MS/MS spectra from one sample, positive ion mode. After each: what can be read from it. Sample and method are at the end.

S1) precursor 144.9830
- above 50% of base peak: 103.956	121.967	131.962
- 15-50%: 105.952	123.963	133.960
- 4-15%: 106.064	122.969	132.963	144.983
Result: Likely inorganic or metal-containing ion. Confidence 0.80. Retention 824 s.

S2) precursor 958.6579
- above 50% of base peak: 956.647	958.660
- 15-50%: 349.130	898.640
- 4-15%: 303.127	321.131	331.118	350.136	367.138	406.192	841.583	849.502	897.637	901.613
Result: Losses from the precursor: C2H4O2 to 898.640. No confident formula. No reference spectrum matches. Retention 718 s.

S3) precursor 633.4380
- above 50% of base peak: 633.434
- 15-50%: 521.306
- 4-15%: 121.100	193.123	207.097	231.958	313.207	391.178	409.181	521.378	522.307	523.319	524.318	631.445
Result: Best ion formula, uncertain: C35H62NaO8+. A better scan would help confirm this. Retention 680 s.

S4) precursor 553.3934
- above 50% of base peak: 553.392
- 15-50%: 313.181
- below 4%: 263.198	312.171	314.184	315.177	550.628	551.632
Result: Likely formula C30H58O5S ([M+Na]+, ion C30H58NaO5S+). Confidence 0.70. Retention 689 s.
Possible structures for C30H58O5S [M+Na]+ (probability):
  Didodecyl 3,3'-sulphinylbispropionate, CCCCCCCCCCCCOC(=O)CC[S+]([O-])CCC(=O)OCCCCCCCCCCCC 0.37
  other 0.63
Fragment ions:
  263.198 C15H28NaO2+
  553.392 precursor

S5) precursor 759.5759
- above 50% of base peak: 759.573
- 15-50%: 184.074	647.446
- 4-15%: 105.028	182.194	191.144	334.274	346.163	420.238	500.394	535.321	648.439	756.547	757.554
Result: No confident formula. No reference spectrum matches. Retention 660 s.

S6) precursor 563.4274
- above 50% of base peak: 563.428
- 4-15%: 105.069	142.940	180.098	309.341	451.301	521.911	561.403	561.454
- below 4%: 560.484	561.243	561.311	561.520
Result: Best ion formula, uncertain: C32H60NaO6+. A better scan would help confirm this. Retention 708 s.

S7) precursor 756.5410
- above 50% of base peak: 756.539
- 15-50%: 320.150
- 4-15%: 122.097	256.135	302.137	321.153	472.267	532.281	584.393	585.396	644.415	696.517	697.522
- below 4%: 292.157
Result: Low-mass fragments fit 122.097 C8H12N+. No confident formula. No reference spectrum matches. Retention 706 s.

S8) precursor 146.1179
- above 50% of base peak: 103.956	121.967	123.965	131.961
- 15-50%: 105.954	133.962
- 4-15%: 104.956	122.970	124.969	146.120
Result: Best ion formula, uncertain: C7H16NO2+. Much of the strong signal is not assigned to this ion. Retention 767 s.

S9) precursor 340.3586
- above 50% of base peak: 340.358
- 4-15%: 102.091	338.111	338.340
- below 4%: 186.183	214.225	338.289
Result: Composition C22H46NO+; not identified further. A better scan would help confirm this. Retention 682 s.

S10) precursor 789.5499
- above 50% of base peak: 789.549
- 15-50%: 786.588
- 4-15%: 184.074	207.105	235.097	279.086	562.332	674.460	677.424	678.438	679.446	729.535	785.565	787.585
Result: Losses from the precursor: C2H4O2 to 729.535. No confident formula. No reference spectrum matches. Retention 734 s.

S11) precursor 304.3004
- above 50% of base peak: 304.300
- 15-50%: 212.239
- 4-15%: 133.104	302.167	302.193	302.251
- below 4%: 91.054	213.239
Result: Composition C21H38N+; not identified further. Retention 698 s.

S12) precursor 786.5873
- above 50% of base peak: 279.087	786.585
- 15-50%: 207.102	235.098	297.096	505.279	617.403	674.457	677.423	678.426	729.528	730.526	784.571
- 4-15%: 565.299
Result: Losses from the precursor: C4H8 to 730.526. No confident formula. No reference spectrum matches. Retention 737 s.

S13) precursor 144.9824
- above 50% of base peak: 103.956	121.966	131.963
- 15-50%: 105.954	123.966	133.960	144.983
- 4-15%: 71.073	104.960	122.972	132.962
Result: Likely inorganic or metal-containing ion. Confidence 0.80. Retention 751 s.

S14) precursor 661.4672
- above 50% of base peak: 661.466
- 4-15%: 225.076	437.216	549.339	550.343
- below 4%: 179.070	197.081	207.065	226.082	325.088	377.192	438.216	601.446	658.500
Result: Best ion formula, uncertain: C37H66NaO8+. Confidence 0.57. Retention 703 s.
Fragment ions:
  179.070 C10H11O3+
  197.081 C10H13O4+
  225.076 C11H13O5+
  377.192 C19H30NaO6+
  437.216 C21H34NaO8+
  549.339 C29H50NaO8+
  601.446 C35H62NaO6+ (loss of C2H4O2)
  661.466 precursor

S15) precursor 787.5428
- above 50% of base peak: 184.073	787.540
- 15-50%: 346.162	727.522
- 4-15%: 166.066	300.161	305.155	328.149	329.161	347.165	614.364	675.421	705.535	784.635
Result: Losses from the precursor: C2H4O2 to 727.522. No confident formula. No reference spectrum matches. Retention 669 s.

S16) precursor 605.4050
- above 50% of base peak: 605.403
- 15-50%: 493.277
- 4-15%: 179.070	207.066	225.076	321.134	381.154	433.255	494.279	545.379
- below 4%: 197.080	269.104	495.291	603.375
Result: Likely formula C33H58O8 ([M+Na]+, ion C33H58NaO8+). Confidence 0.75. Retention 653 s.
Fragment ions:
  207.066 C11H11O4+
  225.076 C11H13O5+
  269.104 C13H17O6+
  381.154 C17H26NaO8+
  433.255 C23H38NaO6+
  493.277 C25H42NaO8+
  495.291 C25H44NaO8+
  545.379 C31H54NaO6+ (loss of C2H4O2)
  605.403 precursor

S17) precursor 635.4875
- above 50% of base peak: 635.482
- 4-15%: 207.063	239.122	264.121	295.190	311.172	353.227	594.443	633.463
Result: Best ion formula, uncertain: C36H68NaO7+. A better scan would help confirm this. Retention 716 s.

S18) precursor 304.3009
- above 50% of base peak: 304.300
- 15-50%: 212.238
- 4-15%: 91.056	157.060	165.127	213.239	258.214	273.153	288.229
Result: Composition C21H38N+; not identified further. Retention 666 s.

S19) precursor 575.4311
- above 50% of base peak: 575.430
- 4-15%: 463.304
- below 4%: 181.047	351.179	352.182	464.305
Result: Likely formula C33H60O6 ([M+Na]+, ion C33H60NaO6+). Confidence 0.78. Retention 719 s.
Possible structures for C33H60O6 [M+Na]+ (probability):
  tris(2-ethylhexyl) cyclohexane-1,2,4-tricarboxylate, CCCCC(CC)COC(=O)C1CCC(C(=O)OCC(CC)CCCC)C(C(=O)OCC(CC)CCCC)C1 0.30
  tris(2-ethylhexyl) cyclohexane-1,3,5-tricarboxylate, CCCCC(CC)COC(=O)C1CC(C(=O)OCC(CC)CCCC)CC(C(=O)OCC(CC)CCCC)C1 0.10
  tris(2-ethylhexyl) cyclohexane-1,2,3-tricarboxylate, CCCCC(CC)COC(=O)C1CCCC(C(=O)OCC(CC)CCCC)C1C(=O)OCC(CC)CCCC 0.04
  tris(6-methylheptyl) cyclohexane-1,2,4-tricarboxylate, CC(C)CCCCCOC(=O)C1CCC(C(=O)OCCCCCC(C)C)C(C(=O)OCCCCCC(C)C)C1 0.03
  other 0.53
Fragment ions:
  181.047 C7H10NaO4+
  351.179 C17H28NaO6+
  463.304 C25H44NaO6+
  575.430 precursor

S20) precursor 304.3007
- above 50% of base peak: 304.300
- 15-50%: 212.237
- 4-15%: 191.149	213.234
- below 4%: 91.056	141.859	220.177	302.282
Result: [M]+ of C21H38N; a weak lead is Benzododecinium, CCCCCCCCCCCC[N+](C)(C)Cc1ccccc1 or something close to it. Retention 727 s.

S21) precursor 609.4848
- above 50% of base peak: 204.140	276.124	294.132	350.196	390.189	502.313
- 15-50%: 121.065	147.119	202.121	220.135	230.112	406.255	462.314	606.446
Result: No confident formula. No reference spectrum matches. Retention 669 s.

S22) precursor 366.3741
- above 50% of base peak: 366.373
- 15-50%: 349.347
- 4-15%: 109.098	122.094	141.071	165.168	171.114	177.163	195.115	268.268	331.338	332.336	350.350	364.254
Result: Best ion formula, uncertain: C24H48NO+. A better scan would help confirm this. Retention 683 s.

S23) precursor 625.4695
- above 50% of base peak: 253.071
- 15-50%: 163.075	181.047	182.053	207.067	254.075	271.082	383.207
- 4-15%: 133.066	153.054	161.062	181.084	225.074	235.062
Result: Best ion formula, uncertain: C36H65O8+. Confidence 0.59. Retention 668 s.
Fragment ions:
  153.054 C8H9O3+
  163.075 C10H11O2+
  207.067 C11H11O4+
  235.062 C12H11O5+
  253.071 C12H13O6+
  271.082 C12H15O7+
  383.207 C20H31O7+

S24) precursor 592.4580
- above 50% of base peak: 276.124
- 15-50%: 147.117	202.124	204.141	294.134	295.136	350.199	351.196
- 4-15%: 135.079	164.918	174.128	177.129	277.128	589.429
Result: Low-mass fragments fit 174.128 C12H16N+, 147.117 C11H15+. No confident formula. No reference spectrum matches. Retention 667 s.

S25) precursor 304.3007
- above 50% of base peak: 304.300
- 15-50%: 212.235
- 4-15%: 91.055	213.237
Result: Composition C21H38N+; not identified further. A better scan would help confirm this. Retention 767 s.

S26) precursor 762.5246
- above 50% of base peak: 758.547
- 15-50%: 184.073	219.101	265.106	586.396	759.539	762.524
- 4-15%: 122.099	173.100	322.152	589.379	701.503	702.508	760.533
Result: Losses from the precursor: C2H4O2 to 702.508. No confident formula. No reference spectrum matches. Retention 711 s.

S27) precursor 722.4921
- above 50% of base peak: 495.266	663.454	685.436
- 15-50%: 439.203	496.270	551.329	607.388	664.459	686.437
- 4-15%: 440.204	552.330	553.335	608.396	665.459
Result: Best ion formula, uncertain: C44H69NO5P+. Confidence 0.58. Retention 765 s.
Fragment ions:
  439.203 C26H32O4P+
  495.266 C30H40O4P+
  551.329 C34H48O4P+
  607.388 C38H56O4P+
  663.454 C42H64O4P+ (loss of C2H5NO)

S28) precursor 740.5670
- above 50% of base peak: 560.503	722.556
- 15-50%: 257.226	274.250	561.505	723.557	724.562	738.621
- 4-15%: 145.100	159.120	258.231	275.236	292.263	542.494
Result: Likely formula C42H77NO9 ([M+H]+, ion C42H78NO9+). Likely class: Sphingolipids. Confidence 0.96. Retention 661 s.
Fragment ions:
  145.100 C11H13+
  257.226 C19H29+
  275.236 C19H31O+
  292.263 C19H34NO+
  542.494 C36H64NO2+
  560.503 C36H66NO3+
  722.556 C42H76NO8+ (loss of H2O)

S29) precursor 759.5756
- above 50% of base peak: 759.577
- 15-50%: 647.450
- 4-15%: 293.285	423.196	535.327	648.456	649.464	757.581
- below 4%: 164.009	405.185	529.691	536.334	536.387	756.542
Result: Best ion formula, uncertain: C46H79O8+. Confidence 0.54. Retention 849 s.
Fragment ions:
  293.285 C20H37O+
  535.327 C30H47O8+
  647.450 C38H63O8+
  649.464 C38H65O8+
  759.577 precursor

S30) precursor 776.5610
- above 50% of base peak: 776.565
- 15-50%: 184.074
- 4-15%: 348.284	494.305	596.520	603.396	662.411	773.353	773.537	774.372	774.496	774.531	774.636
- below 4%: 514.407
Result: Best ion formula, uncertain: C45H79NO7P+. Retention 686 s.

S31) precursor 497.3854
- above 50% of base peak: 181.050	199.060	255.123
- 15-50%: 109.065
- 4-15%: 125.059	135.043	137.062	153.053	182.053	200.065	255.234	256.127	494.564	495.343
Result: Likely formula C29H52O6 ([M+H]+, ion C29H53O6+). Confidence 0.80. Retention 665 s.
Fragment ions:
  109.065 C7H9O+
  125.059 C7H9O2+
  135.043 C8H7O2+
  181.050 C9H9O4+
  199.060 C9H11O5+
  255.123 C13H19O5+
  255.234 C16H31O2+

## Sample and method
Species: Tunicata
MS platform: Bruker Maxis qTOF
Preparation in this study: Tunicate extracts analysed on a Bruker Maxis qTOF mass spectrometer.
Setting: South Africa marine collection
Material: tunicate extract
Method: Bruker Maxis qTOF
Project: South African Tunicate Collection
Repository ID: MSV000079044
